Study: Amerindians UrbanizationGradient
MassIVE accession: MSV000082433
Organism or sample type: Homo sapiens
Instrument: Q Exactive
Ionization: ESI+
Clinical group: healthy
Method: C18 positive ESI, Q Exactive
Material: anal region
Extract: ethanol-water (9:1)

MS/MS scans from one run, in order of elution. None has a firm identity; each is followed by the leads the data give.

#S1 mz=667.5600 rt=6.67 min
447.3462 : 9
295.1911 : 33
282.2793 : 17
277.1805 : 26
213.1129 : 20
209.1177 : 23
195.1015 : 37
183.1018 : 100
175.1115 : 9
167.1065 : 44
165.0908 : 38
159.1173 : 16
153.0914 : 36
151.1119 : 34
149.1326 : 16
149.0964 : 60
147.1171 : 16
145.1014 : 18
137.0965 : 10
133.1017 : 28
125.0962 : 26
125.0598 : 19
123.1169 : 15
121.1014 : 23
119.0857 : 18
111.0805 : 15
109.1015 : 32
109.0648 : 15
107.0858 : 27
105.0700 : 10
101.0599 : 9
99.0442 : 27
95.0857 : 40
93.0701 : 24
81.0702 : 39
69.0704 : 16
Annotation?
By mass alone: 159.1173 C12H15+, 149.1326 C11H17+, 147.1171 C11H15+, 145.1014 C11H13+, 137.0965 C9H13O+, 123.1169 C9H15+, 119.0857 C9H11+, 109.1015 C8H13+, 107.0858 C8H11+, 105.0700 C8H9+, 95.0857 C7H11+, 93.0701 C7H9+, 81.0702 C6H9+, 69.0704 C5H9+. Ranked ion formulas (unconfirmed): C39H75N2O6+ (100% of fragment height).

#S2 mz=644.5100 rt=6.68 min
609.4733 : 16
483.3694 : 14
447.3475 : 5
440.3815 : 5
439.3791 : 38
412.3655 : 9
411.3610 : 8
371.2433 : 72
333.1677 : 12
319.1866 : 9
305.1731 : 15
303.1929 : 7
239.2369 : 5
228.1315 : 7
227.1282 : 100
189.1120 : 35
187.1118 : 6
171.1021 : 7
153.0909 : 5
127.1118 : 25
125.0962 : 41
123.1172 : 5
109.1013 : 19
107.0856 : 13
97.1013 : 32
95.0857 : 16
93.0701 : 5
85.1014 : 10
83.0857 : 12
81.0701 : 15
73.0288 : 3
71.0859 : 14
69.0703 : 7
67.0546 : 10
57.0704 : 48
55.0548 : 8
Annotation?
Likely formula C36H66O8 ([M+NH4]+, ion C36H70NO8+). (p = 0.99).
Peak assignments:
  609.4733: C36H65O7+
  483.3694: C28H51O6+
  439.3791: C27H51O4+
  371.2433: C20H35O6+
  305.1731: C18H25O4+
  239.2369: C16H31O+
  227.1282: C12H19O4+
  189.1120: C9H17O4+
  187.1118: C13H15O+
  171.1021: C9H15O3+
  153.0909: C9H13O2+
  127.1118: C8H15O+
  123.1172: C9H15+
  109.1013: C8H13+
  107.0856: C8H11+
  97.1013: C7H13+
  95.0857: C7H11+
  93.0701: C7H9+
  85.1014: C6H13+
  83.0857: C6H11+
  81.0701: C6H9+
  71.0859: C5H11+
  69.0703: C5H9+
  67.0546: C5H7+
  57.0704: C4H9+
  55.0548: C4H7+

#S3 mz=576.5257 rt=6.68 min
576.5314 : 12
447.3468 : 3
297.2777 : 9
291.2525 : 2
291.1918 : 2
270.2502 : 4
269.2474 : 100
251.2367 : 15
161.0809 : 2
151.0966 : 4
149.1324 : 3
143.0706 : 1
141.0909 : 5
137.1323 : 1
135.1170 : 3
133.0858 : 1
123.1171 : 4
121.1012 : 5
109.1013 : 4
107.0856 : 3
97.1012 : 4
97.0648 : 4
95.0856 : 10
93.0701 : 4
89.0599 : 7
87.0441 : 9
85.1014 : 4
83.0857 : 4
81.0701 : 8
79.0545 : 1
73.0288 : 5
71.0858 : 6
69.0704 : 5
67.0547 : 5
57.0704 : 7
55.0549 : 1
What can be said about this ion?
By mass alone: 95.0856 C7H11+, 89.0599 C4H9O2+, 87.0441 C4H7O2+, 81.0701 C6H9+, 71.0858 C5H11+, 57.0704 C4H9+.

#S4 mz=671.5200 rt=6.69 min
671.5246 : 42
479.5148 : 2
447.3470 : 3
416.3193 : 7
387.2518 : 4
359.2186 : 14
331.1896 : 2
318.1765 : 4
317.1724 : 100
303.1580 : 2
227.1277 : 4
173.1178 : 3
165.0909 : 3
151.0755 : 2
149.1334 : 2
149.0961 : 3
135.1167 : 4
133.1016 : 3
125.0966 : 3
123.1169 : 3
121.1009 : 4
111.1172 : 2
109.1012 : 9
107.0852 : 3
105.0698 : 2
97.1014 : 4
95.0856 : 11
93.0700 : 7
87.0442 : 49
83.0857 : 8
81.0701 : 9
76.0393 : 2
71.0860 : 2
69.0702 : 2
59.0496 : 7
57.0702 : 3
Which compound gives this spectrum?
By mass alone: 109.1012 C8H13+, 95.0856 C7H11+, 93.0700 C7H9+, 87.0442 C4H7O2+, 83.0857 C6H11+, 81.0701 C6H9+, 59.0496 C3H7O+. Ranked ion formulas (unconfirmed): C37H71N2O8+ (92% of fragment height).

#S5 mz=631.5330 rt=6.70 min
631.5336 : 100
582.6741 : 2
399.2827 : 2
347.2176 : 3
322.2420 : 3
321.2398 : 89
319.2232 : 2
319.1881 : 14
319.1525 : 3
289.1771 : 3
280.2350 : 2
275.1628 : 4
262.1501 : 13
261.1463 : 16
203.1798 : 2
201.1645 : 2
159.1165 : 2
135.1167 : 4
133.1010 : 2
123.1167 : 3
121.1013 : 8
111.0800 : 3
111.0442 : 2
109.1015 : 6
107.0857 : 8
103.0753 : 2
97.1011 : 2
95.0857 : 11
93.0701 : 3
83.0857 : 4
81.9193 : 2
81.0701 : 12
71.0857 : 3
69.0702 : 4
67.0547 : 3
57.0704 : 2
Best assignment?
By mass alone: 109.1015 C8H13+, 107.0857 C8H11+, 95.0857 C7H11+, 81.0701 C6H9+.

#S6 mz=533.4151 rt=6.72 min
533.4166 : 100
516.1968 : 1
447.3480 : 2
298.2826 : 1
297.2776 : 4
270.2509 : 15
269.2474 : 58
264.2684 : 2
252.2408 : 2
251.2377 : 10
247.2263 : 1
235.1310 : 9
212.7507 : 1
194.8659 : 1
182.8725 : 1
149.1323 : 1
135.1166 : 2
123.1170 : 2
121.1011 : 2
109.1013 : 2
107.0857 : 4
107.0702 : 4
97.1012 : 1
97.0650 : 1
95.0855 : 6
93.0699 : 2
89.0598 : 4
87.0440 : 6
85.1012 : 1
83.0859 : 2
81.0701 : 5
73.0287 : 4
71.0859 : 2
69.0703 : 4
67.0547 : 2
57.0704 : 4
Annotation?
By mass alone: 107.0857 C8H11+, 107.0702 C4H11O3+, 95.0855 C7H11+, 89.0598 C4H9O2+, 87.0440 C4H7O2+, 81.0701 C6H9+, 73.0287 C3H5O2+, 69.0703 C5H9+, 57.0704 C4H9+. Ranked ion formulas (unconfirmed): C28H57N2O7+ (85% of fragment height).

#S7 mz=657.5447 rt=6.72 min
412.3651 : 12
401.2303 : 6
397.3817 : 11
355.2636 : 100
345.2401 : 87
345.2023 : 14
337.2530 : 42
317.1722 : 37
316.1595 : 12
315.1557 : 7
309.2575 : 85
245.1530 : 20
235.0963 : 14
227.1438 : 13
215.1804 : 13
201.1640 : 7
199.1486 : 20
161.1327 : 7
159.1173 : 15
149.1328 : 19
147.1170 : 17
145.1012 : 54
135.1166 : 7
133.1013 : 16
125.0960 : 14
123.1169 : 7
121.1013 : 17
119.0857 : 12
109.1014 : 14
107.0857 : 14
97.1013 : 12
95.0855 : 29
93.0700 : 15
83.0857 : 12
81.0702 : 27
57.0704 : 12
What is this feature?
By mass alone: 161.1327 C12H17+, 159.1173 C12H15+, 149.1328 C11H17+, 147.1170 C11H15+, 145.1012 C11H13+, 135.1166 C10H15+, 123.1169 C9H15+, 119.0857 C9H11+, 109.1014 C8H13+, 107.0857 C8H11+, 97.1013 C7H13+, 95.0855 C7H11+, 93.0700 C7H9+, 83.0857 C6H11+, 81.0702 C6H9+, 57.0704 C4H9+.

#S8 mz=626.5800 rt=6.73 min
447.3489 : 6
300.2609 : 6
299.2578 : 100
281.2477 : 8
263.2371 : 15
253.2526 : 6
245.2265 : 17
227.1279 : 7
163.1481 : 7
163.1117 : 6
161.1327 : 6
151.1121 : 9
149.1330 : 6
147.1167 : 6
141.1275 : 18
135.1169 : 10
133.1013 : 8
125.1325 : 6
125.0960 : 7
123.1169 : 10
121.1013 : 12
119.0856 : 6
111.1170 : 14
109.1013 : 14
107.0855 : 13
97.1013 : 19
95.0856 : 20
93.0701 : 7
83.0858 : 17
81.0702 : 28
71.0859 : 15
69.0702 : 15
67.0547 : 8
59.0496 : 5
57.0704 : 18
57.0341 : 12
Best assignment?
By mass alone: 163.1481 C12H19+, 161.1327 C12H17+, 149.1330 C11H17+, 147.1167 C11H15+, 135.1169 C10H15+, 125.1325 C9H17+, 123.1169 C9H15+, 119.0856 C9H11+, 111.1170 C8H15+, 109.1013 C8H13+, 107.0855 C8H11+, 97.1013 C7H13+, 95.0856 C7H11+, 93.0701 C7H9+, 83.0858 C6H11+, 81.0702 C6H9+, 71.0859 C5H11+, 69.0702 C5H9+, 67.0547 C5H7+, 59.0496 C3H7O+, 57.0704 C4H9+, 57.0341 C3H5O+.

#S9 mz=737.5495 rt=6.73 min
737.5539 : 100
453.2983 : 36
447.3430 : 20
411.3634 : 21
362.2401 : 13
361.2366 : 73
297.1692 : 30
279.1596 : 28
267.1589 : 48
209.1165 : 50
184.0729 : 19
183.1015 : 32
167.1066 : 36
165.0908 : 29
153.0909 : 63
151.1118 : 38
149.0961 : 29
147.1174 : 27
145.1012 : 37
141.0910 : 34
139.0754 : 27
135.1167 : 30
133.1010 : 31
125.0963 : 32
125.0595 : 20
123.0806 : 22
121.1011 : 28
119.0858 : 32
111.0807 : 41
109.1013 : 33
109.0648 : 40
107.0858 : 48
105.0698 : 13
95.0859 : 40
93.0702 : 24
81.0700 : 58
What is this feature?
By mass alone: 147.1174 C11H15+, 145.1012 C11H13+, 135.1167 C10H15+, 119.0858 C9H11+, 109.1013 C8H13+, 107.0858 C8H11+, 105.0698 C8H9+, 95.0859 C7H11+, 93.0702 C7H9+, 81.0700 C6H9+. Ranked ion formulas (unconfirmed): C43H78O7P+ (100% of fragment height); C50H73O4+ (96% of fragment height).

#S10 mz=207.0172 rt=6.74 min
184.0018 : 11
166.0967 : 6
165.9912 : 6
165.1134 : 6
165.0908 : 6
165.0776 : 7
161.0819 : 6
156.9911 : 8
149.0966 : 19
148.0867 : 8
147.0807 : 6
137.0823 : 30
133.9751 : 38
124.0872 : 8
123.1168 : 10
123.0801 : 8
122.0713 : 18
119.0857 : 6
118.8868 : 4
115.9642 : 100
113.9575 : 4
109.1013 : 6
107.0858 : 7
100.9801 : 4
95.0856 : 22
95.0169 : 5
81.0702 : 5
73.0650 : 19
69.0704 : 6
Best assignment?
Reads as inorganic or metal-containing ion. A better scan would help confirm this. (p = 0.78)

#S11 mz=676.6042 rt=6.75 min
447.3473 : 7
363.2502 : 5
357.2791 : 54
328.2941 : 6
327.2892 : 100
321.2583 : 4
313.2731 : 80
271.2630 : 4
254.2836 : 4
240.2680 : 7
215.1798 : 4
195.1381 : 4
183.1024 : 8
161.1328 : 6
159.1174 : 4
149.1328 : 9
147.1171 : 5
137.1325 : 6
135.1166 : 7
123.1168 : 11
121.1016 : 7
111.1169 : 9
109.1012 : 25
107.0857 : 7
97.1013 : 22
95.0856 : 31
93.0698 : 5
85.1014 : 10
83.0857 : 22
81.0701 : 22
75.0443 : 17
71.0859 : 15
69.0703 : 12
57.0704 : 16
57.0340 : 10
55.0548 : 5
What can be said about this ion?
By mass alone: 161.1328 C12H17+, 149.1328 C11H17+, 147.1171 C11H15+, 137.1325 C10H17+, 135.1166 C10H15+, 123.1168 C9H15+, 111.1169 C8H15+, 109.1012 C8H13+, 107.0857 C8H11+, 97.1013 C7H13+, 95.0856 C7H11+, 93.0698 C7H9+, 85.1014 C6H13+, 83.0857 C6H11+, 81.0701 C6H9+, 75.0443 C3H7O2+, 71.0859 C5H11+, 69.0703 C5H9+, 57.0704 C4H9+, 57.0340 C3H5O+. Ranked ion formulas (unconfirmed): C39H82NO7+ (100% of fragment height).

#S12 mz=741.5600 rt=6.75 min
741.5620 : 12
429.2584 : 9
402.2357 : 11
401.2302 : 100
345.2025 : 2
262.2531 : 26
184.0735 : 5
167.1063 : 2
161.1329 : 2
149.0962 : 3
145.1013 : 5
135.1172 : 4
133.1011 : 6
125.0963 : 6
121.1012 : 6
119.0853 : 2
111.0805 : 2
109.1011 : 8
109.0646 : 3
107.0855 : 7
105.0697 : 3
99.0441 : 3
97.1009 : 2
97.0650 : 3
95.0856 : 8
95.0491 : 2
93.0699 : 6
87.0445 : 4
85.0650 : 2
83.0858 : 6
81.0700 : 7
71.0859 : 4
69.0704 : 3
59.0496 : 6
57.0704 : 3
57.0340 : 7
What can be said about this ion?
By mass alone: 109.1011 C8H13+, 107.0855 C8H11+, 95.0856 C7H11+, 93.0699 C7H9+, 83.0858 C6H11+, 81.0700 C6H9+, 59.0496 C3H7O+, 57.0340 C3H5O+.

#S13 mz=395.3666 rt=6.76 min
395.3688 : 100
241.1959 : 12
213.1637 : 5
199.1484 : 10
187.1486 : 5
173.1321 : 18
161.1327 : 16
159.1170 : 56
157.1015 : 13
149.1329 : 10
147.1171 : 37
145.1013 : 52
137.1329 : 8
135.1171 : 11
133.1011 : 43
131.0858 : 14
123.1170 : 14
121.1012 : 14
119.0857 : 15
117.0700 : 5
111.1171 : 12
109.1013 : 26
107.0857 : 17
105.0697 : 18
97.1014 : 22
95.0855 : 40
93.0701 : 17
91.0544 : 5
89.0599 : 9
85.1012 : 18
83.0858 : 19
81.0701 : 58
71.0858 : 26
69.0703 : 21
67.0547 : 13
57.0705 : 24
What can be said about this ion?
Likely formula C29H50O2 ([M+H-2H2O]+, ion C29H47+). (p = 0.86).
Peak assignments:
  395.3688: C29H47+ precursor
  241.1959: C18H25+
  213.1637: C16H21+
  199.1484: C15H19+
  187.1486: C14H19+
  173.1321: C13H17+
  161.1327: C12H17+
  159.1170: C12H15+
  157.1015: C12H13+
  149.1329: C11H17+
  147.1171: C11H15+
  145.1013: C11H13+
  137.1329: C10H17+
  135.1171: C10H15+
  131.0858: C10H11+
  123.1170: C9H15+
  119.0857: C9H11+
  117.0700: C9H9+
  111.1171: C8H15+
  109.1013: C8H13+
  107.0857: C8H11+
  105.0697: C8H9+
  97.1014: C7H13+
  95.0855: C7H11+
  93.0701: C7H9+
  91.0544: C7H7+
  85.1012: C6H13+
  83.0858: C6H11+
  81.0701: C6H9+
  71.0858: C5H11+
  69.0703: C5H9+
  67.0547: C5H7+
  57.0705: C4H9+

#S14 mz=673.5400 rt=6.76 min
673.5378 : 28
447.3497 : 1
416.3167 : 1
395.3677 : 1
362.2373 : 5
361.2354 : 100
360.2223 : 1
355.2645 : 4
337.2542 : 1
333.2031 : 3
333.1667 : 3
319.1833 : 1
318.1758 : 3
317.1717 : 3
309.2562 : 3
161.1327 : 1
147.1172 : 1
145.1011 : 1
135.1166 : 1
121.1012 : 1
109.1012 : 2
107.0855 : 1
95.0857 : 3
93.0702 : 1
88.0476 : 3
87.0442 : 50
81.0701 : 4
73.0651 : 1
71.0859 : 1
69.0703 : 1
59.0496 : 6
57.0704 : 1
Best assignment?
By mass alone: 87.0442 C4H7O2+, 59.0496 C3H7O+.

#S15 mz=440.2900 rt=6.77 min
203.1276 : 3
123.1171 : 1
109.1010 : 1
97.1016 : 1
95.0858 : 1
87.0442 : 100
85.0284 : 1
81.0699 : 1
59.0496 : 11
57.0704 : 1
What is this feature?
By mass alone: 87.0442 C4H7O2+, 59.0496 C3H7O+. Ranked ion formulas (unconfirmed): C26H38N3O3+ (100% of fragment height).

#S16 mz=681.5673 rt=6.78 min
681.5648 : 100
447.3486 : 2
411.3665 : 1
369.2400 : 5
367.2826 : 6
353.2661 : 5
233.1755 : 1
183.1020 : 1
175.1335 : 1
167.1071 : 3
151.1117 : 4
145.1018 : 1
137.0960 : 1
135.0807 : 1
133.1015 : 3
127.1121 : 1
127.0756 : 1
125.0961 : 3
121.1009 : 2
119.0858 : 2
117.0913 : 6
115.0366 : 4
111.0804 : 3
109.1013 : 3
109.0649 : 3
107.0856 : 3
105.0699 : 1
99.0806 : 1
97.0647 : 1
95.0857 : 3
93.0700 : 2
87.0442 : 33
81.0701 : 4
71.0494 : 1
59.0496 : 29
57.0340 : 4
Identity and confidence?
By mass alone: 119.0858 C9H11+, 109.1013 C8H13+, 107.0856 C8H11+, 95.0857 C7H11+, 93.0700 C7H9+, 87.0442 C4H7O2+, 81.0701 C6H9+, 59.0496 C3H7O+, 57.0340 C3H5O+.
